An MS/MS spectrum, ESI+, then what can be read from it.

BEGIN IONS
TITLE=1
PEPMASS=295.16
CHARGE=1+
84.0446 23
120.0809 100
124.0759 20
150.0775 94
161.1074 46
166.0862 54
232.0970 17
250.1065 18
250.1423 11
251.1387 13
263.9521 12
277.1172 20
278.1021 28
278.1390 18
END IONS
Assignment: By mass alone: 161.1074 C10H13N2+, 120.0809 C8H10N+, 84.0446 C4H6NO+. Often a marker: 120.0809 (phenylalanine immonium), 84.0446 (glutamate or glutamine fragment); isomers are possible. Retention time: 3.1 min.

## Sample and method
Source given for the study: environmental samples
Mass spectrometer: Q Exactive
Study design: Non-targeted LC-MS/MS of solid-phase (PPL) extracted dissolved organic matter from marine water sampled in a bay. The runs are samples of different extraction volumes plus many blanks; no treatment comparison is designed.
Preparation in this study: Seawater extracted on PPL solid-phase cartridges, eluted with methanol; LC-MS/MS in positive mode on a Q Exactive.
Material: seawater dissolved organic matter
Extract: PPL solid-phase extraction
Method: positive mode
Title: Marine DOM Hawaii K-Bay Survey
Keywords: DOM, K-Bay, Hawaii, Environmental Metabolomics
